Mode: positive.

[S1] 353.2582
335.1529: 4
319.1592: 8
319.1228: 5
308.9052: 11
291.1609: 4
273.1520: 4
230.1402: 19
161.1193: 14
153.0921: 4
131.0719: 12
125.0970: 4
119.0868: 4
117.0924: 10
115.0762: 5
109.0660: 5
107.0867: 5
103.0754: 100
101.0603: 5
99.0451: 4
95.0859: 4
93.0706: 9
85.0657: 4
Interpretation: Low-mass fragments fit 103.0754 C5H11O2+, 101.0603 C5H9O2+, 93.0706 C7H9+. No confident formula. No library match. Eluted at 2.9 min.

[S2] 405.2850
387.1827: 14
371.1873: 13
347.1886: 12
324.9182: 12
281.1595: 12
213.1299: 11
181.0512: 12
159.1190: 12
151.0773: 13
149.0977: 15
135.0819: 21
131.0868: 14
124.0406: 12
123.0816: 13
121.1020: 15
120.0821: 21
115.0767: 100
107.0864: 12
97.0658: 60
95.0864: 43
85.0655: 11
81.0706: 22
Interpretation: Low-mass fragments fit 121.1020 C9H13+, 107.0864 C8H11+, 85.0655 C5H9O+, 81.0706 C6H9+. No confident formula. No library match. Eluted at 3.6 min.

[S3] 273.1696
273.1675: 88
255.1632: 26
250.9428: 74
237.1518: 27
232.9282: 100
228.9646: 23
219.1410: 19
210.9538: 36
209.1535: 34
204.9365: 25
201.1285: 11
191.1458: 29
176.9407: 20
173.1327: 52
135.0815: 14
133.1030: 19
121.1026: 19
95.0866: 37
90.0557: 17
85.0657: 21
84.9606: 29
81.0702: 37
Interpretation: Losses from the precursor: CH2O2 + H2O to 209.1535. Low-mass fragments fit 81.0702 C6H9+. No confident formula. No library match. Eluted at 2.7 min.

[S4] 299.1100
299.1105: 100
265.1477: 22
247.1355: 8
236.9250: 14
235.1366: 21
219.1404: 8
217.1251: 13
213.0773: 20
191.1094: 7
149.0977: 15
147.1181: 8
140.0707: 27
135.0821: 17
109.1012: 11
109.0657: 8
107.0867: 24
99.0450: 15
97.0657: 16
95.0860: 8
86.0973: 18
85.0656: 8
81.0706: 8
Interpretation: Low-mass fragments fit 140.0707 C7H10NO2+, 109.1012 C8H13+, 95.0860 C7H11+, 85.0656 C5H9O+, 81.0706 C6H9+. No confident formula. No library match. Eluted at 2.6 min.

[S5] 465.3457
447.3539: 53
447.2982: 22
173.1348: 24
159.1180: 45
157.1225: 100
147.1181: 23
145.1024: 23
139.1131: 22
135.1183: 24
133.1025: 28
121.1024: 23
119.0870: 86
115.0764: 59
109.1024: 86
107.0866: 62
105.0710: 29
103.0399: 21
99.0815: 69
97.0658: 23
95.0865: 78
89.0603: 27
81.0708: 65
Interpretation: Best ion formula, uncertain: C24H49O8+. This ion alone may not settle the call. Eluted at 4.8 min.

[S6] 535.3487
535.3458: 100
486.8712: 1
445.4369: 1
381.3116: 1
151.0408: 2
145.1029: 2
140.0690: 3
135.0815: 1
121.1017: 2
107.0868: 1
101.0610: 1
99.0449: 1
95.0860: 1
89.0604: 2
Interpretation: Best ion formula, uncertain: C25H52NaO10+. This ion alone may not settle the call. Eluted at 3.6 min.

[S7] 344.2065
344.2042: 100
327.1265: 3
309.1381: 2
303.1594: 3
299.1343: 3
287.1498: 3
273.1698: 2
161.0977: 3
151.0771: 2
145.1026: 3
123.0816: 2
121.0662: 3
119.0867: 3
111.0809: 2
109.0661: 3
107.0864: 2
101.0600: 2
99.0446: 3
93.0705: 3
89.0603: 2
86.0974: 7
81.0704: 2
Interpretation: Low-mass fragments fit 111.0809 C7H11O+, 101.0600 C5H9O2+, 99.0446 C5H7O2+, 93.0705 C7H9+, 89.0603 C4H9O2+, 81.0704 C6H9+. Commonly read as 89.0603 (polyethylene glycol unit), though other structures fit. No confident formula. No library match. Eluted at 2.8 min.

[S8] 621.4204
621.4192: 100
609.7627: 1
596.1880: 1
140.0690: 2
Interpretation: Composition C30H62NaO11+; not identified further. This ion alone may not settle the call. Eluted at 4.5 min.

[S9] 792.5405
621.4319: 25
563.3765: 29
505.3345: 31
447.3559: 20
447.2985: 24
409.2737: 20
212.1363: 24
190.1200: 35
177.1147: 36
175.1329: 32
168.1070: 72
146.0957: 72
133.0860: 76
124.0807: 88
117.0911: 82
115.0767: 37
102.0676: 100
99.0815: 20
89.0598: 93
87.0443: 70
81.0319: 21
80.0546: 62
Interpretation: Low-mass fragments fit 146.0957 C10H12N+, 133.0860 C6H13O3+, 117.0911 C6H13O2+, 89.0598 C4H9O2+, 87.0443 C4H7O2+. Commonly read as 133.0860 (polyethylene glycol unit), 89.0598 (polyethylene glycol unit), though other structures fit. No confident formula. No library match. Eluted at 7.0 min.

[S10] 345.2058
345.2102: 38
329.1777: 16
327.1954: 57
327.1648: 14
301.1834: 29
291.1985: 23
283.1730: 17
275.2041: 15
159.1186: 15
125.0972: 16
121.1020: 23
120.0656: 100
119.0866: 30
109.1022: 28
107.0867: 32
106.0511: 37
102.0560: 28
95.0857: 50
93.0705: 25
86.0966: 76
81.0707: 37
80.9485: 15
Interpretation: Losses from the precursor: H2O to 327.1954. Low-mass fragments fit 121.1020 C9H13+, 120.0656 C4H10NO3+, 95.0857 C7H11+, 93.0705 C7H9+, 86.0966 C5H12N+. Commonly read as 86.0966 (leucine or isoleucine immonium), though other structures fit. No confident formula. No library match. Eluted at 3.6 min.

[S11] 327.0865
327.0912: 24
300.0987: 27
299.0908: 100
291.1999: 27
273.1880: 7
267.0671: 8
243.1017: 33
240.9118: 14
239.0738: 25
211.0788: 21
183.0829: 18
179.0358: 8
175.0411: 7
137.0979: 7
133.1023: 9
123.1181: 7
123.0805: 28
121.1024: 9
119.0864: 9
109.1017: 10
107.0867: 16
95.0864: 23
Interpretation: Best ion formula, uncertain: C18H15O6+. Eluted at 4.3 min.

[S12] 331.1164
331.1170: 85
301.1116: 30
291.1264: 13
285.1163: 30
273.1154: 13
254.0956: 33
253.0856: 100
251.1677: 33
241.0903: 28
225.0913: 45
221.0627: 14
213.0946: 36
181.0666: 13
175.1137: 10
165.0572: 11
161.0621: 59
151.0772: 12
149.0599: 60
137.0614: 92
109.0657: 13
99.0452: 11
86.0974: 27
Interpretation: No confident formula. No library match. Eluted at 2.4 min.

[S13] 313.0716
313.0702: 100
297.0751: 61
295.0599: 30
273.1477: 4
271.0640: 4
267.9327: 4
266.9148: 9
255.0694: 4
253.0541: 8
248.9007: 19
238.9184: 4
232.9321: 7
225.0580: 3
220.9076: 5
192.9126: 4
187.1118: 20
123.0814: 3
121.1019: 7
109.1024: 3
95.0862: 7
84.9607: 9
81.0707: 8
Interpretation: Losses from the precursor: H2O to 295.0599. Low-mass fragments fit 95.0862 C7H11+, 81.0707 C6H9+. No confident formula. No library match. Eluted at 4.3 min.

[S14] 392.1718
375.2210: 7
375.1808: 2
347.1177: 3
329.1791: 2
167.0718: 2
167.0341: 13 (C8H7O4+)
151.0410: 7
150.0270: 18
149.0612: 3
149.0235: 100 (C8H5O3+)
137.0611: 2
130.0880: 9
107.0866: 2
89.0606: 2
Interpretation: Best ion formula, uncertain: C20H26NO7+. (p = 0.58). Eluted at 3.0 min.

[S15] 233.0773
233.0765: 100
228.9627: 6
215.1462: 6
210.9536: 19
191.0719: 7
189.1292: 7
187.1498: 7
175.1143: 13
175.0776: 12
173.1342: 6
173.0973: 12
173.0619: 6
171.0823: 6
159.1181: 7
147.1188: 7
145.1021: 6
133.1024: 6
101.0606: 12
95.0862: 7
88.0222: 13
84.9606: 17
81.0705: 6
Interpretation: Low-mass fragments fit 95.0862 C7H11+, 81.0705 C6H9+. No confident formula. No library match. Eluted at 2.7 min.

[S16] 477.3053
477.3051: 100 (C22H46NaO9+ precursor)
347.4174: 2
157.1035: 2
149.0971: 2 (C10H13O+)
139.0769: 2
137.0607: 2 (C8H9O2+)
133.1023: 2
121.1022: 3 (C9H13+)
119.0869: 2
109.1019: 2 (C8H13+)
107.0868: 2
99.0810: 2 (C6H11O+)
96.9079: 2
95.0865: 3 (C7H11+)
93.0708: 3 (C7H9+)
89.0605: 3 (C4H9O2+)
81.0706: 2 (C6H9+)
Interpretation: Likely formula C22H46O9 ([M+Na]+, ion C22H46NaO9+). Likely class: Organooxygen compounds. This ion alone may not settle the call. (p = 0.72). Eluted at 3.4 min.

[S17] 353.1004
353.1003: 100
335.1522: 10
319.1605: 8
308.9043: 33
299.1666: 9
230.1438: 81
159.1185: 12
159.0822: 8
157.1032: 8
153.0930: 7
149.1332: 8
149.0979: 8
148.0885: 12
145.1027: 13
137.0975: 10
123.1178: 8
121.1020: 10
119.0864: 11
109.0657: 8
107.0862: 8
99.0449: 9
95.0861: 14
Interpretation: Best ion formula, uncertain: C18H18NaO6+. Eluted at 3.5 min.

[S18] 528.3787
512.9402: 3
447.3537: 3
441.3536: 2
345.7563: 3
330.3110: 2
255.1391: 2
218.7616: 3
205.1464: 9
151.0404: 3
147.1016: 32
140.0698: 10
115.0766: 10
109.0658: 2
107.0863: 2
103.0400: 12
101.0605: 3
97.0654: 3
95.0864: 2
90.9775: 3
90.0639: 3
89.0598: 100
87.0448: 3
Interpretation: Low-mass fragments fit 147.1016 C7H15O3+, 89.0598 C4H9O2+. Commonly read as 89.0598 (polyethylene glycol unit), though other structures fit. No confident formula. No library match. Eluted at 3.7 min.

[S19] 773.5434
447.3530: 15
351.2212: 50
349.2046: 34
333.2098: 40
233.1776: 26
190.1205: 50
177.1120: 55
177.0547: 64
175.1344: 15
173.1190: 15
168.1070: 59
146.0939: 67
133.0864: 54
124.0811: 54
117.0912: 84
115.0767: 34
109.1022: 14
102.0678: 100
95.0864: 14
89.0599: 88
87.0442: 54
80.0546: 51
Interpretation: Low-mass fragments fit 133.0864 C6H13O3+, 117.0912 C6H13O2+, 89.0599 C4H9O2+, 87.0442 C4H7O2+. Commonly read as 133.0864 (polyethylene glycol unit), 89.0599 (polyethylene glycol unit), though other structures fit. No confident formula. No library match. Eluted at 6.7 min.

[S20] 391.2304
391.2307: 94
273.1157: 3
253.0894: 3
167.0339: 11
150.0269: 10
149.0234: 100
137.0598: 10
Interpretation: Composition C17H36NaO8+; not identified further. This ion alone may not settle the call. Eluted at 2.5 min.

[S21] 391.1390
239.0910: 6 (C12H15O5+)
221.0841: 5
197.0803: 10 (C10H13O4+)
196.0730: 16 (C10H12O4+•)
195.0657: 8 (C10H11O4+)
193.0524: 6
179.0699: 8 (C10H11O3+)
178.0626: 28 (C10H10O3+•)
177.0551: 7 (C10H9O3+)
167.0706: 10 (C9H11O3+)
167.0340: 13 (C8H7O4+)
165.0548: 7 (C9H9O3+)
163.0414: 4
153.0548: 6 (C8H9O3+)
152.0444: 8
151.0391: 78 (C8H7O3+)
150.0268: 10
149.0598: 17 (C9H9O2+)
149.0234: 100 (C8H5O3+)
137.0599: 8 (C8H9O2+)
135.0456: 7
125.0598: 11 (C7H9O2+)
Interpretation: Likely formula C20H22O8 ([M+H]+, ion C20H23O8+). (p = 0.88). Eluted at 2.6 min.

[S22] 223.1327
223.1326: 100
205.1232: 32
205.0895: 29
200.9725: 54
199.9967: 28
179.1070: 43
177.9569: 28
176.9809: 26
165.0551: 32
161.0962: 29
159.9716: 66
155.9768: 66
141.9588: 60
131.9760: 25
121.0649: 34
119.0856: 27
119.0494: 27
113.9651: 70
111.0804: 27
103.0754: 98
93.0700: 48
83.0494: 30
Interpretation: Composition C13H19O3+; not identified further. This scan alone may not settle the call. Eluted at 2.4 min.

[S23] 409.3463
409.3456: 87 (C29H45O+ precursor)
187.1153: 7
173.0988: 37
161.0977: 7
159.0829: 16
149.1341: 9
148.0856: 15
147.0806: 100 (C10H11O+)
135.1182: 19
123.1180: 7
121.1022: 16
121.0649: 45 (C8H9O+)
111.1176: 7 (C8H15+)
109.1026: 19
109.0650: 36 (C7H9O+)
107.0867: 17
97.1018: 15 (C7H13+)
97.0650: 50 (C6H9O+)
95.0856: 31 (C7H11+)
93.0705: 7 (C7H9+)
83.0866: 24
81.0702: 29 (C6H9+)
Interpretation: Best ion formula, uncertain: C29H45O+. (p = 0.74). Eluted at 7.0 min.

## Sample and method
Species: Zea mays with Bacillus subtilis
Acquired on: Q-Exactive
Preparation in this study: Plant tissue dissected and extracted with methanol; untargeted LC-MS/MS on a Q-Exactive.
Treatment: Bacillus subtilis inoculation
Extract: methanol
Material: corn plant tissue
Project: Corn-Bacillus Interaction V
Repository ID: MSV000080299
